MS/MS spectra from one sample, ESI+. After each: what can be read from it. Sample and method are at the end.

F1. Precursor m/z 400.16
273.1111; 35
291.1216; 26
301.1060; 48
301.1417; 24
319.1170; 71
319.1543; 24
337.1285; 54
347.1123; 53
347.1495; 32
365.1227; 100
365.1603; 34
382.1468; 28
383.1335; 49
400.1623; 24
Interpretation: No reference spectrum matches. No formula scored well. RT 227 s.

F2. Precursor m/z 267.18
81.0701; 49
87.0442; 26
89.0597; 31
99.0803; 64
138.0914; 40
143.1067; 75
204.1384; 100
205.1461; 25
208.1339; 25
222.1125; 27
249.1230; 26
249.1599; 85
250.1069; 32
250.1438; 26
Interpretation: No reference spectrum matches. No formula scored well. By mass alone: 138.0914 C8H12NO+, 89.0597 C4H9O2+. RT 228 s.

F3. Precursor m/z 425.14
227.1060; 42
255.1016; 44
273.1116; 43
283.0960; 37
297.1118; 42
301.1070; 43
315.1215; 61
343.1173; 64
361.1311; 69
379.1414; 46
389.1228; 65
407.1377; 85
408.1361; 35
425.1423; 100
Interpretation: Likely calcium adduct ion: CaC15H31NO8S+. (p = 0.70). RT 231 s.

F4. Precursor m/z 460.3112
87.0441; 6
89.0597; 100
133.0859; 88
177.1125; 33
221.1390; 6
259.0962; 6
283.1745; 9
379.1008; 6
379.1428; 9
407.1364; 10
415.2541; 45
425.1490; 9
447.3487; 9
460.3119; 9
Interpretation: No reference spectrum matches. No formula scored well. By mass alone: 133.0859 C6H13O3+, 89.0597 C4H9O2+, 87.0441 C4H7O2+. RT 228 s.

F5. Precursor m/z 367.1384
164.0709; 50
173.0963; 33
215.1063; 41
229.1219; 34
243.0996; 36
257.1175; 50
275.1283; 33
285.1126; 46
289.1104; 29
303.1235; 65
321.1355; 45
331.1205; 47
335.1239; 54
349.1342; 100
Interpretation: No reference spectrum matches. No formula scored well. RT 229 s.

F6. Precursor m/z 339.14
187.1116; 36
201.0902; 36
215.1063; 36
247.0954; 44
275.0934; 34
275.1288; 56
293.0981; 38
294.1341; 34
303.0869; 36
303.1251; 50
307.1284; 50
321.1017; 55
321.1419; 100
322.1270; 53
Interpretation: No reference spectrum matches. No formula scored well. RT 225 s.

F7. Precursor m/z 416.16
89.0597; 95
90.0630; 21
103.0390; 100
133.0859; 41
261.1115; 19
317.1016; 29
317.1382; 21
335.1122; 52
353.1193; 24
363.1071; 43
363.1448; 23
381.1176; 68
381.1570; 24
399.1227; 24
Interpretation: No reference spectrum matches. No formula scored well. By mass alone: 133.0859 C6H13O3+, 103.0390 C4H7O3+, 89.0597 C4H9O2+. RT 227 s.

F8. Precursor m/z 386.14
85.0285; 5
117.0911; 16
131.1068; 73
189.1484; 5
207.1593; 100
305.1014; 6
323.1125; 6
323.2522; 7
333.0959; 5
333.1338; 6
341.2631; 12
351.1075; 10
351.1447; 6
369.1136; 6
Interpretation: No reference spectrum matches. No formula scored well. By mass alone: 131.1068 C7H15O2+, 117.0911 C6H13O2+. RT 225 s.

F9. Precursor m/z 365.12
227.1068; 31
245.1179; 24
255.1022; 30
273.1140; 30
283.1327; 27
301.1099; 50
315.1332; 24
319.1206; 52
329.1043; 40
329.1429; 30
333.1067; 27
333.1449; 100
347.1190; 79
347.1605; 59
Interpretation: Likely calcium adduct ion: CaC16H25N2O3S+. (p = 0.71). RT 224 s.

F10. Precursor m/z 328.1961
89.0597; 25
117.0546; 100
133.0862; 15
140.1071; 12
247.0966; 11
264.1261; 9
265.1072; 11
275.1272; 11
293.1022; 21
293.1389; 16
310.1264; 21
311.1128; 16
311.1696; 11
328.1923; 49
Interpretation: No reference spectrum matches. No formula scored well. By mass alone: 140.1071 C8H14NO+, 133.0862 C6H13O3+, 117.0546 C5H9O3+, 89.0597 C4H9O2+. RT 228 s.

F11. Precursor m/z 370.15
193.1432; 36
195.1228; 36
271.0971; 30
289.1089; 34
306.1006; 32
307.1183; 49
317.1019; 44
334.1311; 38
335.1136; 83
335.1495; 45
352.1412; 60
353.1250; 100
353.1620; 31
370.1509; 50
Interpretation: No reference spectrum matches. No formula scored well. RT 220 s.

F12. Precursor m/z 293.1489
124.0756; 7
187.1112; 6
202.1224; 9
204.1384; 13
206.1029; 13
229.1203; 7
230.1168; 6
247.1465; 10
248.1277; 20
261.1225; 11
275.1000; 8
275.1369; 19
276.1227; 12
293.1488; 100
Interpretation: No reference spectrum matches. No formula scored well. RT 228 s.

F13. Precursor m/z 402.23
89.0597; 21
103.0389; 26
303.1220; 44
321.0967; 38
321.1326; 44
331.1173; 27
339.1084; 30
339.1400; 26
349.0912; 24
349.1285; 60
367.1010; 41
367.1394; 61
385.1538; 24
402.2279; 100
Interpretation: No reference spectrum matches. No formula scored well. By mass alone: 103.0389 C4H7O3+, 89.0597 C4H9O2+. RT 223 s.

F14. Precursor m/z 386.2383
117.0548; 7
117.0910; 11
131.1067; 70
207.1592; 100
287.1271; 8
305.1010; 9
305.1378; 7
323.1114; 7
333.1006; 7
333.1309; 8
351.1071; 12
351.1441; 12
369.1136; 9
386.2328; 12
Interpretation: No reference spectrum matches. No formula scored well. By mass alone: 131.1067 C7H15O2+, 117.0910 C6H13O2+, 117.0548 C5H9O3+. RT 231 s.

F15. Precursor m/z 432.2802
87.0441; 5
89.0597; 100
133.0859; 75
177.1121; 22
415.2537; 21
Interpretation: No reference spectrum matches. No formula scored well. By mass alone: 133.0859 C6H13O3+, 89.0597 C4H9O2+. RT 232 s.

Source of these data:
Source given for the study: environmental samples
Mass spectrometer: Q Exactive
Study design: Coral reef dissolved organic matter was extracted from incubation experiments in Hawaii and analysed by untargeted LC-MS/MS. The design likely compares incubations with different benthic organisms and water sources.
Preparation in this study: Dissolved organic matter extracted by solid phase extraction (PPL); untargeted LC-MS/MS on a Q Exactive.
Setting: coral reef incubation experiment
Extract: solid phase extraction PPL
Material: coral reef dissolved organic matter (PPL extract)
Title: Coral reef DOM - REACTOME Hawaii 2017
Repository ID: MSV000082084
